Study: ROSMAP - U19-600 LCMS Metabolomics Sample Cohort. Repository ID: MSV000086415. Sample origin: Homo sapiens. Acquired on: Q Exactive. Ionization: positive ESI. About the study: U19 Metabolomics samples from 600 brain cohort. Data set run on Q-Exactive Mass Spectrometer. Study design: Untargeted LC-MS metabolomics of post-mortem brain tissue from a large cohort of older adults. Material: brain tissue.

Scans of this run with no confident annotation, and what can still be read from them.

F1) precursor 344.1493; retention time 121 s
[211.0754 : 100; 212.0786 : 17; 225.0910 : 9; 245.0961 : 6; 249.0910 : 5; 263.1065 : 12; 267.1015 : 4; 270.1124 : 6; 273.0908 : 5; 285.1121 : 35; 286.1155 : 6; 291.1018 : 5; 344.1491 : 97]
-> Best ion formula, uncertain: C19H22NO5+. (p = 0.84).
Fragment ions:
344.1491 C19H22NO5+ (precursor)
291.1018 C19H15O3+ (loss of 2 H2O + NH3)
285.1121 C17H17O4+ (loss of C2H5NO)
270.1124 C16H16NO3+ (loss of C3H6O2)
263.1065 C18H15O2+ (loss of CH7NO3)
249.0910 C17H13O2+ (loss of C2H9NO3)
245.0961 C18H13O+ (loss of CH9NO4)
225.0910 C15H13O2+
211.0754 C14H11O2+

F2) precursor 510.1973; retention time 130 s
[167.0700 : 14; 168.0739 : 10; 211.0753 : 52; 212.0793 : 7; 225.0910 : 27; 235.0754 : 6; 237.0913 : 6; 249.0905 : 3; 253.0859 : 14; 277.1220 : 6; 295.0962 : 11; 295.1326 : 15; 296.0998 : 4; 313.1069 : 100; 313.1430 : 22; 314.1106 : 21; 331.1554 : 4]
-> Ion C24H32NO11+, likely [M+NH4]+ of C24H28O11; structure open.

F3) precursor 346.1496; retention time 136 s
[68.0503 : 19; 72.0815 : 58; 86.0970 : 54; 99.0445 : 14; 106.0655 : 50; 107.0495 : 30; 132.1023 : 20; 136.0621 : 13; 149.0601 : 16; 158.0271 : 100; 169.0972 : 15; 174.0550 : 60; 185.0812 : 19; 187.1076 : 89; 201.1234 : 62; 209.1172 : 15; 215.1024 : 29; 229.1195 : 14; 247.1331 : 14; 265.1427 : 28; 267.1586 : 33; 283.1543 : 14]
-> Small ions: 169.0972 C8H13N2O2+, 136.0621 C5H6N5+, 132.1023 C6H14NO2+, 107.0495 C7H7O+, 106.0655 C7H8N+, 99.0445 C5H7O2+, 86.0970 C5H12N+, 72.0815 C4H10N+.

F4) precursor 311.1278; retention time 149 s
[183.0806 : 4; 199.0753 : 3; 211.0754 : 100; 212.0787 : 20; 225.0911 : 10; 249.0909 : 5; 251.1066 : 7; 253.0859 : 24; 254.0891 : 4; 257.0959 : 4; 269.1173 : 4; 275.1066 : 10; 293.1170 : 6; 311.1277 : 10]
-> Best ion formula, uncertain: C19H19O4+. The call may need more than this one scan. (p = 0.76).
Fragment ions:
311.1277 C19H19O4+ (precursor)
275.1066 C19H15O2+ (loss of 2 H2O)
269.1173 C17H17O3+ (loss of C2H2O)
253.0859 C16H13O3+ (loss of C3H6O)
251.1066 C17H15O2+ (loss of C2H4O2)
249.0909 C17H13O2+ (loss of C2H6O2)
225.0911 C15H13O2+ (loss of C4H6O2)
211.0754 C14H11O2+

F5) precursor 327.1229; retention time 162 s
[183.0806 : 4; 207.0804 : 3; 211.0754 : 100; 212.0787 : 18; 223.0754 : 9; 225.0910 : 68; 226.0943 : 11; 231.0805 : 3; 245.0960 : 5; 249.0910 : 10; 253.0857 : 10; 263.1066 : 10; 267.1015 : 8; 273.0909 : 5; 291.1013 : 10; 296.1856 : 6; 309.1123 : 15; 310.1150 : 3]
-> Ion C19H19O5+, likely [M+H]+ of C19H18O5; structure open. (p = 0.87).
Fragment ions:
309.1123 C19H17O4+ (loss of H2O)
273.0909 C19H13O2+ (loss of 3 H2O)
267.1015 C17H15O3+ (loss of C2H4O2)
263.1066 C18H15O2+ (loss of CH2O2 + H2O)
253.0857 C16H13O3+ (loss of C3H6O2)
249.0910 C17H13O2+ (loss of C2H6O3)
245.0960 C18H13O+ (loss of CH6O4)
225.0910 C15H13O2+
223.0754 C15H11O2+
211.0754 C14H11O2+
183.0806 C13H11O+
Chance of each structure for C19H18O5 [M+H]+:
O=C1CCc2ccc(O)c(c2)-c2cc(ccc2O)CCC(=O)C1O, p=11%
not listed, p=89%

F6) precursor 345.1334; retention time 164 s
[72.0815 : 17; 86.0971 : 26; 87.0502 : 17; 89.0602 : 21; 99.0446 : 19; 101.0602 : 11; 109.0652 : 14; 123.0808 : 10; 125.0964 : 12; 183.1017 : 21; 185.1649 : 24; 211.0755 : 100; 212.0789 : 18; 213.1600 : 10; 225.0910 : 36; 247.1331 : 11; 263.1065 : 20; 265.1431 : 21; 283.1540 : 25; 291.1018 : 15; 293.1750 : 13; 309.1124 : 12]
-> Losses from the precursor: 2 H2O to 309.1124, 3 H2O to 291.1018. Small ions: 125.0964 C8H13O+, 123.0808 C8H11O+, 109.0652 C7H9O+, 101.0602 C5H9O2+, 99.0446 C5H7O2+, 89.0602 C4H9O2+, 86.0971 C5H12N+.

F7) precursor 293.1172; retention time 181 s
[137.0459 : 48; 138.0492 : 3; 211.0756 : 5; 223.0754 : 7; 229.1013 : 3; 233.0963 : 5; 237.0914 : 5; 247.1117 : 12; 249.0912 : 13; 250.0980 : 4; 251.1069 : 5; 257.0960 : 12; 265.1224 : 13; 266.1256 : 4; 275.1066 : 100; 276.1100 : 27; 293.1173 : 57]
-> Ion C19H17O3+, likely [M+H]+ of C19H16O3; structure open. (p = 0.84).
Fragment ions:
293.1173 C19H17O3+ (precursor)
275.1066 C19H15O2+ (loss of H2O)
265.1224 C18H17O2+ (loss of CO)
257.0960 C19H13O+ (loss of 2 H2O)
251.1069 C17H15O2+ (loss of C2H2O)
249.0912 C17H13O2+ (loss of C2H4O)
247.1117 C18H15O+ (loss of CH2O2)
237.0914 C16H13O2+ (loss of C3H4O)
233.0963 C17H13O+ (loss of C2H4O2)
223.0754 C15H11O2+ (loss of C4H6O)
211.0756 C14H11O2+ (loss of C5H6O)

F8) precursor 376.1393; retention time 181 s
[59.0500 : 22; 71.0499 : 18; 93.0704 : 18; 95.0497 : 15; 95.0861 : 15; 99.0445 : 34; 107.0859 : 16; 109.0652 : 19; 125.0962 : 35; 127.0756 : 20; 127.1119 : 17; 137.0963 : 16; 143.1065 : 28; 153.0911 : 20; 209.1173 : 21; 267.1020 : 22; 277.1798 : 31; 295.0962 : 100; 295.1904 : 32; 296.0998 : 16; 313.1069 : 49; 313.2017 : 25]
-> Best ion formula, uncertain: C19H22NO7+. (p = 0.83).
Fragment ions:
267.1020 C17H15O3+
209.1173 C12H17O3+
153.0911 C9H13O2+
143.1065 C8H15O2+
137.0963 C9H13O+
127.1119 C8H15O+
127.0756 C7H11O2+
125.0962 C8H13O+
109.0652 C7H9O+
107.0859 C8H11+
99.0445 C5H7O2+
95.0861 C7H11+
95.0497 C6H7O+
93.0704 C7H9+
71.0499 C4H7O+
59.0500 C3H7O+
